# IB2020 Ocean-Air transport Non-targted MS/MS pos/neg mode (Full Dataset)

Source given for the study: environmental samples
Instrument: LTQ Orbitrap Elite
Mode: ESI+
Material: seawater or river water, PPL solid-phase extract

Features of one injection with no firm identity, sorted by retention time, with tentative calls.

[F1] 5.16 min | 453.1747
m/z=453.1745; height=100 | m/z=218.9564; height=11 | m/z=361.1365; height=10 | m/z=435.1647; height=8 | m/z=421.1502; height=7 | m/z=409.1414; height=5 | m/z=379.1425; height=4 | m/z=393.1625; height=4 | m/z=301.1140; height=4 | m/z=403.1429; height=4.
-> Tentative composition C22H29O10+. This spectrum alone may not be enough to confirm it.

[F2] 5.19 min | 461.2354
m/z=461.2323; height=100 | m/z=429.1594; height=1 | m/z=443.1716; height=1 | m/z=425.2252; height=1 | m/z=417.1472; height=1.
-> Ion formula C20H38NaO10+; adduct and structure open. Another ion of the same compound would help confirm this.

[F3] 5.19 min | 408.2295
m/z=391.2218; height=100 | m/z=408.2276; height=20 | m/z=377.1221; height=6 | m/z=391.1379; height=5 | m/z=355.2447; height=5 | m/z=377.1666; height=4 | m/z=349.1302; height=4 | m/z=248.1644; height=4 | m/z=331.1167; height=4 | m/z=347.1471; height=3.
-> Tentative composition C23H35ClNO3+. This scan alone may not settle the call. Much of the strong signal is not assigned to this ion.

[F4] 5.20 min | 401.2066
m/z=401.2048; height=100; assignment=C22H29N2O5+ precursor | m/z=234.1115; height=63; assignment=C13H16NO3+ | m/z=173.0954; height=11; assignment=C12H13O+ | m/z=135.0798; height=6; assignment=C9H11O+ | m/z=161.0954; height=5; assignment=C11H13O+ | m/z=74.0595; height=3; assignment=C3H8NO+ | m/z=383.1913; height=2 | m/z=355.1536; height=2 | m/z=383.1493; height=2 | m/z=341.1405; height=2.
-> C22H29N2O5+; most likely C22H28N2O5 as [M+H]+. No structure assigned. This scan alone may not settle the call.
Chance of each structure for C22H28N2O5 [M+H]+: CC(Cc1ccc(OCC2CNC(=O)O2)cc1)NCC(O)COc1ccccc1 (in silico), p=16%; other, p=84%

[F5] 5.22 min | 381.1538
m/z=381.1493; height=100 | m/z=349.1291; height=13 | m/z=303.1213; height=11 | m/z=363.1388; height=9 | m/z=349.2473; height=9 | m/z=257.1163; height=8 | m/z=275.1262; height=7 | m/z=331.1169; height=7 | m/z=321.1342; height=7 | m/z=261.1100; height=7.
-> No formula scored well. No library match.

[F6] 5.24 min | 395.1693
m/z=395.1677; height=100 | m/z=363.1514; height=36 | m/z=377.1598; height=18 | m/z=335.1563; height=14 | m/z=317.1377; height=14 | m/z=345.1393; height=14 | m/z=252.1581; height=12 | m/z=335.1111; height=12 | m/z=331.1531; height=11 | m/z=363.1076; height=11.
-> C20H27O8+; most likely C20H26O8 as [M+H]+. No structure assigned.

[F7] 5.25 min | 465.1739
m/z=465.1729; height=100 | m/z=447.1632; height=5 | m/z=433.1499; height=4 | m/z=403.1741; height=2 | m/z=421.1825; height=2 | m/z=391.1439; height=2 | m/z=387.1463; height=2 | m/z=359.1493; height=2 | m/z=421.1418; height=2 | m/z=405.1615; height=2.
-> Tentative composition C23H29O10+. This scan alone may not settle the call.

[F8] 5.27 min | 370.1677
m/z=128.0522; height=100; assignment=C6H10NS+ | m/z=84.0438; height=51; assignment=C4H6NO+ | m/z=127.0748; height=23; assignment=C7H11O2+ | m/z=184.0783; height=17; assignment=C9H14NOS+ | m/z=370.1650; height=13; assignment=C18H28NO5S+ precursor | m/z=94.0645; height=11; assignment=C6H8N+ | m/z=109.0643; height=10; assignment=C7H9O+ | m/z=118.0314; height=9; assignment=C4H8NOS+ | m/z=310.1462; height=9; assignment=C16H24NO3S+ loss of C2H4O2 | m/z=67.0537; height=8; assignment=C5H7+.
-> C18H28NO5S+; most likely C18H27NO5S as [M+H]+. No structure assigned.

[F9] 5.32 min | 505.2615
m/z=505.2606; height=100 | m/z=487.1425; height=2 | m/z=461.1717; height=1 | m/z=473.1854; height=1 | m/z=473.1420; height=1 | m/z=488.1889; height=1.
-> Tentative composition C22H42NaO11+. Another ion of the same compound would help confirm this.

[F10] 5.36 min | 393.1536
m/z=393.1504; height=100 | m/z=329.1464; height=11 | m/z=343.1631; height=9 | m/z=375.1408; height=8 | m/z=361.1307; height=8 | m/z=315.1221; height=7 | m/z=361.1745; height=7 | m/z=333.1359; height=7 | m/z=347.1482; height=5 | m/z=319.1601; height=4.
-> C20H25O8+; most likely C20H24O8 as [M+H]+. No structure assigned.

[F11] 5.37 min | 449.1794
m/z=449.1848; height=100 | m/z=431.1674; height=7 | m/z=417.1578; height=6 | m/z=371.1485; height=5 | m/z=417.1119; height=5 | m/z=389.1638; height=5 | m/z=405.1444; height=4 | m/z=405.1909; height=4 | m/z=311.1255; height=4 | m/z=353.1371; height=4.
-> Losses from the precursor: H2O to 431.1674. No formula scored well. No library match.

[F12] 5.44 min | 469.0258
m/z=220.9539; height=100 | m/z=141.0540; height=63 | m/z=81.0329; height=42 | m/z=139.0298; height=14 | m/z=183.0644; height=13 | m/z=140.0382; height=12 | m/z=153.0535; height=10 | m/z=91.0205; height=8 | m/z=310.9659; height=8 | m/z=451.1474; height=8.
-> Small ions: 153.0535 C8H9O3+, 141.0540 C7H9O3+, 81.0329 C5H5O+. No formula scored well. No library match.

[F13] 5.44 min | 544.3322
m/z=201.1114; height=100; assignment=C10H17O4+ | m/z=245.1373; height=28; assignment=C12H21O5+ | m/z=289.1635; height=25; assignment=C14H25O6+ | m/z=89.0593; height=10; assignment=C4H9O2+ | m/z=133.0853; height=8; assignment=C6H13O3+ | m/z=333.1903; height=8 | m/z=512.1932; height=4 | m/z=183.1001; height=4 | m/z=526.1804; height=3 | m/z=227.1261; height=3.
-> Tentatively O=C(CCCCCCC(=O)OCCOCCOCCOCCO)OCCOCCOCCOCCO (C24H46O12, [M+NH4]+). Class: Fatty Acyls.
Chance of each structure for C24H46O12 [M+NH4]+: O=C(CCCCCCC(=O)OCCOCCOCCOCCO)OCCOCCOCCOCCO, p=60%; other, p=40%

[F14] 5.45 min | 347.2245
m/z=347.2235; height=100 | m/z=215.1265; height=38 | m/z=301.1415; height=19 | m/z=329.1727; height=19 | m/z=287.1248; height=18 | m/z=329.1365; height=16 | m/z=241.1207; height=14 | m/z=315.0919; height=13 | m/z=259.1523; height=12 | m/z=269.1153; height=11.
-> No formula scored well. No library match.

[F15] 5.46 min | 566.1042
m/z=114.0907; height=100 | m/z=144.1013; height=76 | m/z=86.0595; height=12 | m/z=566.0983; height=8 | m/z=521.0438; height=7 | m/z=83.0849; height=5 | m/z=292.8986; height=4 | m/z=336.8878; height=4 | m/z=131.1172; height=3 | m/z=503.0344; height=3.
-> Small ions: 144.1013 C7H14NO2+, 114.0907 C6H12NO+, 86.0595 C4H8NO+, 83.0849 C6H11+. No formula scored well. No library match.
